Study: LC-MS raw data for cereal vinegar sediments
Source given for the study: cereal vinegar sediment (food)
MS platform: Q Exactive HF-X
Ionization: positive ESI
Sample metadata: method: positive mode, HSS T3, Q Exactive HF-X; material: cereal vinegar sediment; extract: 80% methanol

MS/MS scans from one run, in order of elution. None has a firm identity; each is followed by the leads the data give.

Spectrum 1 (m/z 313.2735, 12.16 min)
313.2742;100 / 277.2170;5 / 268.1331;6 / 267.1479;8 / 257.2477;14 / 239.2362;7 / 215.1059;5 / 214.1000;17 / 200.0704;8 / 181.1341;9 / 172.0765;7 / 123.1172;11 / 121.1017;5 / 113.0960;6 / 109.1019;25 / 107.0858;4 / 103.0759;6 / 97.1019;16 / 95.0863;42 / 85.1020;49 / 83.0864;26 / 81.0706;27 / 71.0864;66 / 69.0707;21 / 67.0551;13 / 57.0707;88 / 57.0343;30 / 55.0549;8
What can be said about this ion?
Peaks explained: 71.0864 C5H11+, 57.0707 C4H9+. Likely the lipid MG 16:0 (C19H38O4, [M+H-H2O]+). (p = 0.82)

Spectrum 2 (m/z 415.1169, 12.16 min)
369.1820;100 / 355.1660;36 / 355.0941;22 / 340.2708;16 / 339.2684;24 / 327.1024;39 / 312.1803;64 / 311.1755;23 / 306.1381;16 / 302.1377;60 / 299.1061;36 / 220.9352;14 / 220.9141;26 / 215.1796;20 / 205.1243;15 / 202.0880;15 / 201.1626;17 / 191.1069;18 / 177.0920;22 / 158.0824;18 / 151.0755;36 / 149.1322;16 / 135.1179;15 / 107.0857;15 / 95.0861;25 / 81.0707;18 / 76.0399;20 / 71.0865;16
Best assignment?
Small ions: 158.0824 C7H12NO3+, 135.1179 C10H15+, 107.0857 C8H11+, 95.0861 C7H11+, 81.0707 C6H9+, 76.0399 C2H6NO2+.

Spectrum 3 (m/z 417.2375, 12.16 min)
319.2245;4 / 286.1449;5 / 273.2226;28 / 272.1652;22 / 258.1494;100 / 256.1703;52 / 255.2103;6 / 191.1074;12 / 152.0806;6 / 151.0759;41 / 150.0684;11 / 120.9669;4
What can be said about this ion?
Ranked ion formulas (unconfirmed): C23H33N2O5+, score 0.42.

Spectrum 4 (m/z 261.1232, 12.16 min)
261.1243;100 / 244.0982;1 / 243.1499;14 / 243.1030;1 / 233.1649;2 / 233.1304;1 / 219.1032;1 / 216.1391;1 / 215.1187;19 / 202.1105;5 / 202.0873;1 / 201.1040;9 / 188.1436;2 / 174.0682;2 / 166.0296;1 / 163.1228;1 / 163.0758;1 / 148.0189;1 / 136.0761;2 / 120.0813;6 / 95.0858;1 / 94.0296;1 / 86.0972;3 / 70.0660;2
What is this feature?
Precursor loses CH2O2 to 215.1187, C2H4O2 to 201.1040. Likely formula C14H16N2O3 ([M+H]+, ion C14H17N2O3+). (p = 0.78)

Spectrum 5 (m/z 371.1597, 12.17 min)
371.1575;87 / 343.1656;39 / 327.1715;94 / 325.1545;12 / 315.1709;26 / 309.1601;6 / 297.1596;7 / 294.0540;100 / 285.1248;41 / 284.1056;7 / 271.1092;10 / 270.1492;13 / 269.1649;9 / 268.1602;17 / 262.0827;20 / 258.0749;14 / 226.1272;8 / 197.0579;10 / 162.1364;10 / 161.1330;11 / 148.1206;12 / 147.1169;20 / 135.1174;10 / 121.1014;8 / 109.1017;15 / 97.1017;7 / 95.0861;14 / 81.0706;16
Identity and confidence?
Precursor loses CO to 343.1656, CO2 to 327.1715. Ranked ion formulas (unconfirmed): C20H23N2O5+, score 0.88. Top candidate: [M+H]+ of C20H22N2O5. Under C20H23N2O5+: fragments: 343.1656 C19H23N2O4+, 327.1715 C19H23N2O3+, 315.1709 C18H23N2O3+, 285.1248 C16H17N2O3+, 147.1169 C11H15+, 81.0706 C6H9+.

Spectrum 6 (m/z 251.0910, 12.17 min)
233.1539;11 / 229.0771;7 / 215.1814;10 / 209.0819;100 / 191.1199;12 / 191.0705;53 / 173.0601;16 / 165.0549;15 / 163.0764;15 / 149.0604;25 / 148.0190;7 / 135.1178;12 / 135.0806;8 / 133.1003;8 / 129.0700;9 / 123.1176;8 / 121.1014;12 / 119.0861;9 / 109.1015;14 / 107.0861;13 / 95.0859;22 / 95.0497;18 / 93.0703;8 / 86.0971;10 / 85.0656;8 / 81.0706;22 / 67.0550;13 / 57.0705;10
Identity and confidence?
Precursor loses C2H2O to 209.0819, C2H4O2 to 191.0705. Small ions: 121.1014 C9H13+, 109.1015 C8H13+, 107.0861 C8H11+, 95.0859 C7H11+, 95.0497 C6H7O+, 86.0971 C5H12N+, 81.0706 C6H9+, 67.0550 C5H7+.

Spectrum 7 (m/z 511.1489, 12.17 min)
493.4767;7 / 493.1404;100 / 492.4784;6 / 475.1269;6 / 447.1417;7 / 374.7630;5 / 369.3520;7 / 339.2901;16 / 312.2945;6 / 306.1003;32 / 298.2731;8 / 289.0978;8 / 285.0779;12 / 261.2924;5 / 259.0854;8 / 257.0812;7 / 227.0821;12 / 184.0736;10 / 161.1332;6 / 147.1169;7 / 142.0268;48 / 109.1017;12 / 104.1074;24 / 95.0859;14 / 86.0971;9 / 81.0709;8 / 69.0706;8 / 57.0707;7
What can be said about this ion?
Precursor loses H2O to 493.1404. Ranked ion formulas (unconfirmed): C29H23N2O7+, score 0.60. Under C29H23N2O7+: peaks explained: 493.1404 C29H21N2O6+, 95.0859 C7H11+.

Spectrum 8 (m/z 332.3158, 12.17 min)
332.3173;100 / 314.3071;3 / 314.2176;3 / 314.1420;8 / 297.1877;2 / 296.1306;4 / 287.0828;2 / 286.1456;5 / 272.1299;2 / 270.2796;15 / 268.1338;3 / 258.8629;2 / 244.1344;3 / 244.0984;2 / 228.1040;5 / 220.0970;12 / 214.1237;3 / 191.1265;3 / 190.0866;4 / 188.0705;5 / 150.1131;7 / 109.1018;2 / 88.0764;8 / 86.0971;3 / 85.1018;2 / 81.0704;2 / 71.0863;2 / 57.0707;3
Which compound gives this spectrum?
Precursor loses H2O to 314.3071. Best ion formula, uncertain: C19H42NO3+.
